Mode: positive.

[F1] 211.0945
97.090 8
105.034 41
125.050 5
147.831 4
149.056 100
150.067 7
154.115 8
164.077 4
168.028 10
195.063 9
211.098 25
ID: The ion is C11H15O4+. A better scan would help confirm this. Much of the strong signal is not assigned to this ion. Retention 1.2 min.

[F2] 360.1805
105.035 15 C7H5O+
163.007 11
163.076 100 C10H11O2+
164.080 14
165.028 4
167.079 9
247.053 9
260.875 6
298.003 4
299.078 7
319.046 8
325.068 4
339.230 6
341.291 6
342.083 5
343.162 7
344.156 6
355.025 7
ID: Tentatively Di(propylene glycol) dibenzoate, CC(COCC(C)OC(=O)c1ccccc1)OC(=O)c1ccccc1 or a related isomer (C20H22O5, [M+NH4]+). A better scan would help confirm this. (p = 0.60). Retention 1.1 min.
Candidates for C20H22O5 [M+NH4]+, with the chance of each: 26% Di(propylene glycol) dibenzoate, CC(COCC(C)OC(=O)c1ccccc1)OC(=O)c1ccccc1; 9% 2-(2-benzoyloxypropoxy)propyl benzoate, CC(COC(=O)c1ccccc1)OCC(C)OC(=O)c1ccccc1; 8% 2-(1-benzoyloxypropan-2-yloxy)propyl benzoate, CC(COC(=O)c1ccccc1)OC(C)COC(=O)c1ccccc1; 6% 3-(3-benzoyloxypropoxy)propyl benzoate, O=C(OCCCOCCCOC(=O)c1ccccc1)c1ccccc1; 51% other

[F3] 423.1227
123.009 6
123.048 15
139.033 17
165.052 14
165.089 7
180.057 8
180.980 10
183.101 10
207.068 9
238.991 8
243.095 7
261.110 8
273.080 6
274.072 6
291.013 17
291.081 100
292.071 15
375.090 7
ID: The ion is C20H23O10+. A better scan would help confirm this. Much of the strong signal is not assigned to this ion. Retention 1.5 min.

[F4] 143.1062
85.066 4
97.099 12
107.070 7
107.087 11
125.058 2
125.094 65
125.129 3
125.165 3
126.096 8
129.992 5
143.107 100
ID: The ion is C8H15O2+. A better scan would help confirm this. Retention 1.3 min.

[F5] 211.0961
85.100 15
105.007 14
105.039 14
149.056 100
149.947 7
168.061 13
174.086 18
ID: The ion is C11H15O4+. A better scan would help confirm this. Much of the strong signal is not assigned to this ion. Retention 1.5 min.

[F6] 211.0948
105.002 6
105.033 24 C7H5O+ benzoyl
149.059 100 C9H9O2+ (C2H6O2 lost)
183.111 7
188.037 7
194.079 9
195.118 9
196.050 8
ID: Likely 2-(2-Hydroxyethoxy)ethyl benzoate, O=C(OCCOCCO)c1ccccc1 (C11H14O4, [M+H]+). (p = 0.70). Retention 0.9 min.
Candidates for C11H14O4 [M+H]+, with the chance of each: 70% 2-(2-Hydroxyethoxy)ethyl benzoate, O=C(OCCOCCO)c1ccccc1; 30% other

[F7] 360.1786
105.031 11
163.013 8
163.075 100 C10H11O2+
164.050 8
164.074 13
245.077 8
249.051 7
273.088 6
304.940 6
332.097 6
339.232 5
343.116 7
ID: Ion formula probably C20H26NO5+. A better scan would help confirm this. (p = 0.88). Retention 1.1 min.

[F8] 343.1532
105.033 24 C7H5O+
163.034 5
163.074 100 C10H11O2+
164.074 13
182.087 6
183.096 36
184.108 7
190.997 5
218.081 6
221.061 6
263.077 3
332.202 4
340.216 4
ID: Tentatively Di(propylene glycol) dibenzoate, CC(COCC(C)OC(=O)c1ccccc1)OC(=O)c1ccccc1 (C20H22O5, [M+H]+). Likely class: Benzene and substituted derivatives. (p = 0.55). Retention 1.4 min.
Candidates for C20H22O5 [M+H]+, with the chance of each: 55% Di(propylene glycol) dibenzoate, CC(COCC(C)OC(=O)c1ccccc1)OC(=O)c1ccccc1; 20% 2-(2-benzoyloxypropoxy)propyl benzoate, CC(COC(=O)c1ccccc1)OCC(C)OC(=O)c1ccccc1; 6% 3-(3-benzoyloxypropoxy)propyl benzoate, O=C(OCCCOCCCOC(=O)c1ccccc1)c1ccccc1; 6% 2-(1-benzoyloxypropan-2-yloxy)propyl benzoate, CC(COC(=O)c1ccccc1)OC(C)COC(=O)c1ccccc1; 13% other

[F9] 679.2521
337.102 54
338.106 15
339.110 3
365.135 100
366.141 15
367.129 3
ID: Ranked ion formulas (unconfirmed): C31H44NaO15+ (score 0.13, explains 92%). Retention 1.0 min.

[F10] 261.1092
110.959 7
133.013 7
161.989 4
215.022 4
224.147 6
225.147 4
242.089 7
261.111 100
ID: The ion is C13H18NaO4+. Another ion of the same compound would help confirm this. Retention 0.9 min.

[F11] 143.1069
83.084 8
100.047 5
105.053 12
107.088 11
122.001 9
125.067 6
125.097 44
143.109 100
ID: Ranked ion formulas (unconfirmed): C8H15O2+ (score 0.82, explains 40%). Top candidate: [M+H]+ of C8H14O2. If C8H15O2+: main product ions: 125.097 C8H13O+, 83.084 C6H11+. Precursor loses H2O to 125.097. Retention 1.3 min.

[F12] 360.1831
105.035 35 C7H5O+
163.076 100 C10H11O2+
164.067 16
262.999 17
299.147 5
311.016 14
338.207 10
339.205 14
353.153 9
ID: Likely Di(propylene glycol) dibenzoate, CC(COCC(C)OC(=O)c1ccccc1)OC(=O)c1ccccc1 or a close isomer (C20H22O5, [M+NH4]+). Likely class: Benzene and substituted derivatives. A better scan would help confirm this. (p = 0.77). Retention 1.1 min.
Candidates for C20H22O5 [M+NH4]+, with the chance of each: 46% Di(propylene glycol) dibenzoate, CC(COCC(C)OC(=O)c1ccccc1)OC(=O)c1ccccc1; 19% 2-(2-benzoyloxypropoxy)propyl benzoate, CC(COC(=O)c1ccccc1)OCC(C)OC(=O)c1ccccc1; 9% 2-(1-benzoyloxypropan-2-yloxy)propyl benzoate, CC(COC(=O)c1ccccc1)OC(C)COC(=O)c1ccccc1; 8% 3-(3-benzoyloxypropoxy)propyl benzoate, O=C(OCCCOCCCOC(=O)c1ccccc1)c1ccccc1; 18% other

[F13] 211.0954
104.994 6
105.011 10
105.031 30
125.057 7
149.060 100 C9H9O2+ (C2H6O2 lost)
150.062 8
188.989 5
197.003 10
211.092 27
ID: Likely 2-(2-Hydroxyethoxy)ethyl benzoate, O=C(OCCOCCO)c1ccccc1 (C11H14O4, [M+H]+). Likely class: Benzene and substituted derivatives. A better scan would help confirm this. (p = 0.76). Retention 1.0 min.
Candidates for C11H14O4 [M+H]+, with the chance of each: 76% 2-(2-Hydroxyethoxy)ethyl benzoate, O=C(OCCOCCO)c1ccccc1; 24% other

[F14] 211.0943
95.079 10
105.035 26 C7H5O+ benzoyl
106.027 8
109.848 7
111.967 9
121.068 10
123.104 9
133.074 11
149.009 10
149.061 100 C9H9O2+ (C2H6O2 lost)
149.964 8
150.067 33
167.057 10
173.060 11
182.154 6
191.010 7
193.108 10
195.126 15
ID: Likely 2-(2-Hydroxyethoxy)ethyl benzoate, O=C(OCCOCCO)c1ccccc1 (C11H14O4, [M+H]+). Likely class: Benzene and substituted derivatives. A better scan would help confirm this. (p = 0.77). Retention 0.9 min.
Candidates for C11H14O4 [M+H]+, with the chance of each: 77% 2-(2-Hydroxyethoxy)ethyl benzoate, O=C(OCCOCCO)c1ccccc1; 23% other

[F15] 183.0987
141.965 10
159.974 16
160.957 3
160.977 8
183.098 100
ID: Ion formula probably C6H11N6O+. A better scan would help confirm this. Retention 1.2 min.

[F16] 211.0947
105.013 15
105.030 8
149.037 46
149.061 100 C9H9O2+ (C2H6O2 lost)
149.197 4
150.035 19
165.053 12 C9H9O3+ (C2H6O lost)
167.069 14 C9H11O3+ (C2H4O lost)
193.051 10
194.100 13
ID: Ion formula probably C11H15O4+. (p = 0.57). Retention 1.3 min.
Candidates for C11H14O4 [M+H]+, with the chance of each: 46% 2-(2-Hydroxyethoxy)ethyl benzoate, O=C(OCCOCCO)c1ccccc1; 54% other

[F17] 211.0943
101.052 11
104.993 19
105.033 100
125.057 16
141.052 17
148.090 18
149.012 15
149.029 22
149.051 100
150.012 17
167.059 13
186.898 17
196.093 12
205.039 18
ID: Ion formula probably C11H15O4+. A better scan would help confirm this. Much of the strong signal is not assigned to this ion. Retention 0.9 min.

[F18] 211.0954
94.060 6
97.058 6
105.013 9
105.036 18
115.024 8
149.011 6
149.060 100 C9H9O2+ (C2H6O2 lost)
150.064 8
ID: Likely 2-(2-Hydroxyethoxy)ethyl benzoate, O=C(OCCOCCO)c1ccccc1 (C11H14O4, [M+H]+). Likely class: Benzene and substituted derivatives. A better scan would help confirm this. (p = 0.76). Retention 0.9 min.
Candidates for C11H14O4 [M+H]+, with the chance of each: 76% 2-(2-Hydroxyethoxy)ethyl benzoate, O=C(OCCOCCO)c1ccccc1; 24% other

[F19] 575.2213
153.044 6
233.082 14 C13H13O4+
261.059 6
261.101 20
263.114 9 C11H19O7+
264.095 8
292.885 7
303.162 6 C18H23O4+
337.105 77
338.078 7
338.113 20
365.007 6
365.068 9 C20H13O7+
365.133 100 C20H22NaO5+
366.138 32
367.147 9
446.099 6
498.161 6
ID: C31H36NaO9+; most likely C31H36O9 as [M+Na]+. No structure assigned. A better scan would help confirm this. (p = 0.74). Retention 1.0 min.

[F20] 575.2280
164.922 7
189.045 7
233.063 7
235.062 7 C12H11O5+
261.054 14
261.101 26
263.117 7
291.147 7 C13H23O7+
313.019 7
336.895 7
337.100 92
338.106 28
363.132 7 C24H20NaO2+
365.132 100 C20H22NaO5+
366.143 43
367.146 9
405.169 7
517.076 7
ID: C31H36NaO9+; most likely C31H36O9 as [M+Na]+. No structure assigned. A better scan would help confirm this. (p = 0.72). Retention 1.0 min.

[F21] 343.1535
77.041 4
105.034 32 C7H5O+ benzoyl
157.016 4
157.042 3
157.082 5
162.996 4
163.041 12
163.074 100 C10H11O2+
164.078 21
209.062 7
236.972 4
321.206 3
ID: Likely Di(propylene glycol) dibenzoate, CC(COCC(C)OC(=O)c1ccccc1)OC(=O)c1ccccc1 (C20H22O5, [M+H]+). A better scan would help confirm this. (p = 0.76). Retention 0.9 min.
Candidates for C20H22O5 [M+H]+, with the chance of each: 76% Di(propylene glycol) dibenzoate, CC(COCC(C)OC(=O)c1ccccc1)OC(=O)c1ccccc1; 5% 2-(2-benzoyloxypropoxy)propyl benzoate, CC(COC(=O)c1ccccc1)OCC(C)OC(=O)c1ccccc1; 19% other

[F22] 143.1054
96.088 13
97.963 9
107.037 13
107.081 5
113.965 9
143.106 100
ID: Ion formula probably C8H15O2+. Retention 1.2 min.

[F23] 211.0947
99.043 5 C5H7O2+
105.035 62 C7H5O+ benzoyl
106.040 6
116.002 5
149.014 16
149.058 100 C9H9O2+ (C2H6O2 lost)
150.059 5
153.042 6
165.028 9
165.057 13
165.077 7
167.070 7 C9H11O3+ (C2H4O lost)
193.118 8
195.065 8 C10H11O4+ (CH4 lost)
197.010 11
205.949 9
211.096 29 C11H15O4+ precursor
ID: Likely 2-(2-Hydroxyethoxy)ethyl benzoate, O=C(OCCOCCO)c1ccccc1 (C11H14O4, [M+H]+). Likely class: Benzene and substituted derivatives. A better scan would help confirm this. (p = 0.77). Retention 1.3 min.
Candidates for C11H14O4 [M+H]+, with the chance of each: 77% 2-(2-Hydroxyethoxy)ethyl benzoate, O=C(OCCOCCO)c1ccccc1; 23% other

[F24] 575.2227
233.081 24
261.106 66
262.056 13
262.081 7
262.112 24
280.127 6
330.964 6
337.106 76
338.076 10
338.109 17
339.210 7
365.089 13 C17H17O9+
365.139 100
366.098 25
366.130 46
368.155 11
449.855 6
573.178 6
ID: C31H36NaO9+; most likely C31H36O9 as [M+Na]+. No structure assigned. (p = 0.74). Retention 1.1 min.

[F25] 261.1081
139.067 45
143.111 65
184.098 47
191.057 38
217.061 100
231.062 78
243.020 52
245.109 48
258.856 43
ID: Ion formula probably C13H18NaO4+. Another ion of the same compound would help confirm this. Retention 1.5 min.

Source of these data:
Source given for the study: environmental samples
MS platform: maXis
Study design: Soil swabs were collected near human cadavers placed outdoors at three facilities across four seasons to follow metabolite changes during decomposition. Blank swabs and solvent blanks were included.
Sample: method: reverse phase C18, positive ESI, maXis II; treatment: cadaver decomposition; material: soil swab near human cadaver; setting: temperate forest facility
Project: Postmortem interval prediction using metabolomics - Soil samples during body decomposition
